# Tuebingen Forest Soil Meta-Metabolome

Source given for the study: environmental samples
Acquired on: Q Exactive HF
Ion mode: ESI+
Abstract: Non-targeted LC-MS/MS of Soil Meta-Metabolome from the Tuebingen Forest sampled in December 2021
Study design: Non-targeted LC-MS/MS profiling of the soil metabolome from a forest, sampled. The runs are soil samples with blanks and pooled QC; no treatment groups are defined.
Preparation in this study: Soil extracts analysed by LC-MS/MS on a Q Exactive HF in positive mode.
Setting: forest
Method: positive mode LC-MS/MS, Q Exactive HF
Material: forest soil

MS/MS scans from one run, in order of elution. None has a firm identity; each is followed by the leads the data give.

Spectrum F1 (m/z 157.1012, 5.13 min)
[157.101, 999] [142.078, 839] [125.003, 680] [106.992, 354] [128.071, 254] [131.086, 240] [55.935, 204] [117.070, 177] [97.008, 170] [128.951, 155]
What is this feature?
Ion formula C12H13+; adduct and structure open. Possibly formed in the source.

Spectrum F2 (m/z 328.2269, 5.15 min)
[269.190, 999][C19H25O+ loss of C2H5NO] [85.065, 905][C5H9O+] [60.045, 471][C2H6NO+] [253.195, 378][C19H25+ loss of C2H5NO2] [197.132, 351][C15H17+] [251.179, 290][C19H23+ loss of C2H7NO2] [271.205, 246][C19H27O+ loss of C2H3NO] [286.216, 242][C19H28NO+ loss of C2H2O] [270.193, 230] [328.226, 202][C21H30NO2+ precursor]
Best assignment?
Tentative composition C21H30NO2+. A better scan would help confirm this. (p = 0.75)

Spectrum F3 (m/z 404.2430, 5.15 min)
[74.097, 999][C4H12N+] [327.195, 643][C21H27O3+ loss of C2H7NO2] [227.143, 419][C16H19O+] [273.148, 324][C17H21O3+] [60.045, 266][C2H6NO+] [344.185, 220] [247.133, 196][C15H19O3+] [107.086, 174][C8H11+] [243.138, 161][C16H19O2+] [285.184, 155][C19H25O2+]
Which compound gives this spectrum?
Tentative composition C23H34NO5+. (p = 0.83)

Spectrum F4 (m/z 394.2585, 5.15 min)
[74.097, 999][C4H12N+] [81.070, 603][C6H9+] [294.242, 426][C18H32NO2+] [107.086, 336][C8H11+] [126.091, 327][C7H12NO+] [140.107, 280][C8H14NO+] [161.132, 268] [60.045, 242][C2H6NO+] [109.065, 224][C7H9O+] [147.117, 200]
Which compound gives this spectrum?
Ion C22H36NO5+, likely [M+H]+ of C22H35NO5; structure open. (p = 0.84)

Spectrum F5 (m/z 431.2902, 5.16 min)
[253.195, 999][C19H25+] [431.290, 228][C25H39N2O4+ precursor] [254.198, 226] [211.148, 223][C16H19+] [313.215, 154] [155.085, 90][C12H11+] [330.242, 89][C21H32NO2+] [197.132, 81][C15H17+] [372.253, 76][C23H34NO3+ loss of C2H5NO] [159.117, 76]
What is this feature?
Tentative composition C25H39N2O4+. (p = 0.66)

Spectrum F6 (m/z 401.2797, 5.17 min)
[283.205, 999][C20H27O+] [58.066, 284][C3H8N+] [284.208, 239] [145.101, 226] [327.195, 184][C21H27O3+ loss of C3H10N2] [215.179, 158][C16H23+] [60.045, 140][C2H6NO+] [100.076, 120][C5H10NO+] [302.211, 111][C19H28NO2+ loss of C5H9NO] [159.117, 111]
What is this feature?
Tentative composition C24H37N2O3+. Another ion of the same compound would help confirm this. (p = 0.81)

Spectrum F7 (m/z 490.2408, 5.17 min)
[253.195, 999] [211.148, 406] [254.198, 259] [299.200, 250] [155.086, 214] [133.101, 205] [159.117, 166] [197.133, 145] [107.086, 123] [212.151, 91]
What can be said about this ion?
By mass alone: 155.086 C12H11+, 107.086 C8H11+. No confident formula. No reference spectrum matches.

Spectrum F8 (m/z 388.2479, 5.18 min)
[253.195, 999][C19H25+] [269.190, 962][C19H25O+] [149.096, 898][C10H13O+] [388.249, 711][C23H34NO4+ precursor] [251.179, 702][C19H23+] [147.080, 581][C10H11O+] [329.211, 504][C21H29O3+ loss of C2H5NO] [121.101, 499] [313.215, 467] [271.205, 400][C19H27O+]
Identity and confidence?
Tentative composition C23H34NO4+. A better scan would help confirm this. (p = 0.80)

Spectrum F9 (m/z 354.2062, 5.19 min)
[354.206, 999][C22H28NO3+ precursor] [313.179, 183][C20H25O3+ loss of C2H3N] [337.179, 109][C22H25O3+ loss of NH3] [161.096, 88][C11H13O+] [267.174, 57][C19H23O+ loss of C3H5NO2] [297.183, 51] [251.179, 46][C19H23+] [314.181, 43] [147.080, 42][C10H11O+] [74.097, 40][C4H12N+]
Which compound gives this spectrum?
Tentative composition C22H28NO3+. (p = 0.61)

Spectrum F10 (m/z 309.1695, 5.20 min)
[292.167, 999][C17H24O4+•] [138.067, 867][C8H10O2+•] [293.170, 214] [95.050, 196][C6H7O+] [213.127, 189][C15H17O+ loss of C2H8O4] [96.058, 182] [259.133, 164][C16H19O3+ loss of CH6O2] [109.102, 142][C8H13+] [120.057, 104][C8H8O+•] [139.072, 98]
Best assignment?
Ion C17H25O5+, likely [M+H]+ of C17H24O5; structure open. (p = 0.79)

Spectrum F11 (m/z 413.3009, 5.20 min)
[74.097, 999][C4H12N+] [100.112, 770][C6H14N+] [294.243, 619][C18H32NO2+] [253.195, 594][C19H25+] [197.132, 276][C15H17+] [299.200, 255][C20H27O2+] [107.086, 224][C8H11+] [211.148, 200][C16H19+] [133.101, 175] [277.214, 151]
Best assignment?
Tentative composition C22H41N2O5+. The call may need more than this one scan. (p = 0.59)

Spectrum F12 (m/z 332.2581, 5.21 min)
[199.148, 999][C15H19+] [227.143, 402] [255.210, 383][C19H27+ loss of C2H7NO2] [60.045, 255][C2H6NO+] [332.259, 187][C21H34NO2+ precursor] [200.151, 170] [173.132, 165] [131.086, 153] [143.085, 145][C11H11+] [171.080, 125][C12H11O+]
Best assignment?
Ion C21H34NO2+, likely [M+H]+ of C21H33NO2; structure open. (p = 0.77).
Structure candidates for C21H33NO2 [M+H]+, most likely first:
- C=C1CC23CCC4C(C)(NC(C)=O)CCCC4(C)C2CCC1(O)C3 0.24
- something else 0.76

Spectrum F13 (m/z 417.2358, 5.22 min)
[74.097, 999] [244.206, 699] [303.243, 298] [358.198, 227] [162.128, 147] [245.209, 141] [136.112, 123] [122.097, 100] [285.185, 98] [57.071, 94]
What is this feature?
By mass alone: 162.128 C11H16N+, 136.112 C9H14N+, 122.097 C8H12N+. No confident formula. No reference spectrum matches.

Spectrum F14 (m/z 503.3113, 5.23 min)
[155.086, 999][C12H11+] [267.210, 943][C20H27+] [225.164, 870][C17H21+] [197.132, 656][C15H17+] [60.045, 476][C2H6NO+] [95.086, 407][C7H11+] [503.310, 405][C28H43N2O6+ precursor] [173.133, 387] [159.117, 300] [183.117, 247][C14H15+]
What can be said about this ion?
Tentative composition C28H43N2O6+. Another ion of the same compound would help confirm this. (p = 0.85)

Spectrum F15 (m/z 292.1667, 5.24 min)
[292.166, 999][C15H22N3O3+ precursor] [138.067, 652][C8H10O2+•] [95.050, 184][C6H7O+] [213.127, 152] [96.057, 146] [109.101, 113][C8H13+] [120.057, 77][C8H8O+•] [259.133, 75][C14H17N3O2+•] [229.158, 66][C14H19N3+•] [139.071, 66]
What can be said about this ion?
Ion C15H22N3O3+, likely [M+H]+ of C15H21N3O3; structure open. (p = 0.72)

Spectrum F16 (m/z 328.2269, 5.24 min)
[58.066, 999][C3H8N+] [100.076, 596][C5H10NO+] [271.205, 549][C19H27O+ loss of C2H3NO] [269.190, 434][C19H25O+ loss of C2H5NO] [149.096, 246][C10H13O+] [251.179, 217][C19H23+ loss of C2H7NO2] [109.101, 214][C8H13+] [85.065, 207][C5H9O+] [161.096, 198][C11H13O+] [253.195, 194][C19H25+ loss of C2H5NO2]
Which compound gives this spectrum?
Tentative composition C21H30NO2+. (p = 0.77)

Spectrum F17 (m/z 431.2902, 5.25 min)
[253.195, 999][C19H25+] [211.148, 230][C16H19+] [431.291, 226][C25H39N2O4+ precursor] [254.198, 216] [313.215, 144] [74.097, 132][C4H12N+] [199.148, 127][C15H19+] [197.132, 96][C15H17+] [315.194, 92] [372.253, 91][C23H34NO3+ loss of C2H5NO]
What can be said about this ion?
Tentative composition C25H39N2O4+. (p = 0.66)

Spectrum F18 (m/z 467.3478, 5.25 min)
[74.097, 999][C4H12N+] [253.195, 174][C19H25+] [299.201, 136] [271.205, 121] [317.211, 102] [376.248, 101] [57.071, 99][C4H9+] [60.045, 91][C2H6NO+] [107.086, 90][C8H11+] [95.086, 84][C7H11+]
What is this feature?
Tentative composition C26H47N2O5+. Another ion of the same compound would help confirm this. (p = 0.85)

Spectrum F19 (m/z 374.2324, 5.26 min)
[262.216, 999][C17H28NO+] [269.190, 655][C19H25O+] [253.195, 638][C19H25+] [374.233, 463][C22H32NO4+ precursor] [315.287, 452] [197.132, 383][C15H17+] [60.045, 371][C2H6NO+] [299.200, 370][C20H27O2+ loss of C2H5NO2] [199.148, 361][C15H19+] [315.195, 355][C20H27O3+ loss of C2H5NO]
Which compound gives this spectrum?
Ion C22H32NO4+, likely [M+H]+ of C22H31NO4; structure open. (p = 0.75)

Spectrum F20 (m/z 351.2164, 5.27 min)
[313.179, 999] [100.112, 731] [337.179, 684] [74.097, 570] [294.245, 522] [161.096, 432][C11H13O+] [95.086, 337][C7H11+] [267.174, 325][C19H23O+ loss of CH8O4] [107.086, 304][C8H11+] [60.045, 293]
Identity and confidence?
Ion C20H31O5+, likely [M+H]+ of C20H30O5; structure open. (p = 0.80)

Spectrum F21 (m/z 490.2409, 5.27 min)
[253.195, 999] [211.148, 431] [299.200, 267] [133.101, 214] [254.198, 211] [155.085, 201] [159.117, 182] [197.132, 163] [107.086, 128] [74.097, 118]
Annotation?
By mass alone: 155.085 C12H11+, 107.086 C8H11+. No confident formula. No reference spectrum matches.

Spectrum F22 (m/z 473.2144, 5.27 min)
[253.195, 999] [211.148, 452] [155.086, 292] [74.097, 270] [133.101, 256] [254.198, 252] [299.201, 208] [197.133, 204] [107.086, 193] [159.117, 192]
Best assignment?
By mass alone: 155.086 C12H11+, 107.086 C8H11+. No confident formula. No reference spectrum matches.

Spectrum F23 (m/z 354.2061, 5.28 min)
[354.206, 999][C22H28NO3+ precursor] [294.243, 201] [313.179, 167][C20H25O3+ loss of C2H3N] [74.097, 125][C4H12N+] [71.086, 114][C5H11+] [99.081, 110][C6H11O+] [337.179, 101] [60.045, 100][C2H6NO+] [253.195, 97][C19H25+] [83.086, 94][C6H11+]
What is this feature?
Tentative composition C22H28NO3+. A better scan would help confirm this. (p = 0.77)

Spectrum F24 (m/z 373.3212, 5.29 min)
[373.321, 999][C24H41N2O+ precursor] [314.284, 518][C22H36N+ loss of C2H5NO] [262.216, 176][C17H28NO+] [269.190, 175] [271.205, 153] [253.195, 145] [199.148, 145][C15H19+] [315.194, 135] [147.117, 128] [315.287, 126]
Best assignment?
Ion C24H41N2O+, likely [M+H]+ of C24H40N2O; structure open. A better scan would help confirm this. (p = 0.73)

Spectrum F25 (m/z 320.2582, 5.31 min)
[320.258, 999][C20H34NO2+ precursor] [278.248, 541][C18H32NO+ loss of C2H2O] [107.086, 526][C8H11+] [60.045, 400][C2H6NO+] [121.101, 333] [203.179, 323][C15H23+] [95.086, 321][C7H11+] [163.148, 290][C12H19+] [167.107, 287][C10H15O2+] [69.070, 269][C5H9+]
Best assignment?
Ion C20H34NO2+, likely [M+H]+ of C20H33NO2; structure open. (p = 0.82)

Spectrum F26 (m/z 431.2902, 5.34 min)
[253.195, 999][C19H25+] [313.215, 318] [254.198, 215] [372.252, 193] [211.148, 152][C16H19+] [197.132, 138][C15H17+] [74.097, 126][C4H12N+] [238.171, 101][C18H22+•] [431.289, 101][C25H39N2O4+ precursor] [257.153, 100][C17H21O2+]
Which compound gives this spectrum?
Tentative composition C25H39N2O4+. (p = 0.66)

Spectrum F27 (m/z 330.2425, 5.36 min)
[58.066, 999][C3H8N+] [271.205, 890][C19H27O+ loss of C2H5NO] [330.242, 826][C21H32NO2+ precursor] [255.211, 625][C19H27+ loss of C2H5NO2] [100.076, 517][C5H10NO+] [199.148, 516][C15H19+] [149.096, 509][C10H13O+] [109.101, 402][C8H13+] [161.096, 402][C11H13O+] [273.221, 381][C19H29O+ loss of C2H3NO]
Annotation?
Tentative composition C21H32NO2+. (p = 0.65)

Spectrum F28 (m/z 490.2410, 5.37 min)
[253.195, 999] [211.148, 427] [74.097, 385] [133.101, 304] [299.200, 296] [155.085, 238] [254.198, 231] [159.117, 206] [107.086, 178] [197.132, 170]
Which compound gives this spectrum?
By mass alone: 155.085 C12H11+, 107.086 C8H11+. No confident formula. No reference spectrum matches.

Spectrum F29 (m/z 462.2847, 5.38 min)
[74.097, 999][C4H12N+] [155.085, 527][C12H11+] [225.163, 422][C17H21+] [267.210, 395][C20H27+] [60.045, 386][C2H6NO+] [197.132, 362][C15H17+] [188.107, 342][C12H14NO+] [95.086, 320][C7H11+] [227.179, 239][C17H23+] [173.133, 230]
Best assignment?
Ion C26H40NO6+, likely [M+H]+ of C26H39NO6; structure open. (p = 0.79)

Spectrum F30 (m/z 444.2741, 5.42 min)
[74.097, 999][C4H12N+] [285.184, 539][C19H25O2+] [58.066, 385][C3H8N+] [313.179, 330][C20H25O3+] [267.174, 278][C19H23O+] [187.111, 135][C13H15O+] [57.071, 122][C4H9+] [286.188, 114] [225.127, 105][C16H17O+] [257.190, 103][C18H25O+]
What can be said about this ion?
Tentative composition C26H38NO5+. (p = 0.63)

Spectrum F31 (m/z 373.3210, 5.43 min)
[314.284, 999][C22H36N+ loss of C2H5NO] [373.321, 819][C24H41N2O+ precursor] [299.200, 800] [253.195, 534] [315.287, 261] [317.211, 248] [271.205, 215][C19H27O+] [110.097, 214][C7H12N+] [133.101, 185] [149.096, 153][C10H13O+]
Which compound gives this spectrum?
Ion C24H41N2O+, likely [M+H]+ of C24H40N2O; structure open. A better scan would help confirm this. (p = 0.73)

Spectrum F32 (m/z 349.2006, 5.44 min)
[154.122, 999] [74.097, 661] [172.133, 553] [107.086, 535][C8H11+] [109.101, 448][C8H13+] [303.195, 407][C19H27O3+ loss of CH2O2] [121.101, 397] [81.070, 385][C6H9+] [93.070, 343][C7H9+] [95.086, 337][C7H11+]
What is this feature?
Ion C20H29O5+, likely [M+H]+ of C20H28O5; structure open. (p = 0.87)

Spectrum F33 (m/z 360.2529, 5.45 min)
[173.132, 999] [60.045, 961][C2H6NO+] [133.101, 839] [255.210, 335][C19H27+] [109.101, 215][C8H13+] [147.117, 177] [360.253, 173][C22H34NO3+ precursor] [131.085, 166] [159.117, 159] [174.136, 140]
What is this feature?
Ion C22H34NO3+, likely [M+H]+ of C22H33NO3; structure open. (p = 0.86)

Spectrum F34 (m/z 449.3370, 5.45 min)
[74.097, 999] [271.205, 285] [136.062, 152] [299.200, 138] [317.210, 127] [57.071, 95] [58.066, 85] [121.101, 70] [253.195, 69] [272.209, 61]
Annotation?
By mass alone: 136.062 C5H6N5+, 74.097 C4H12N+. Candidate ion formulas, none certain: C26H45N2O4+, score 0.42. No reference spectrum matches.
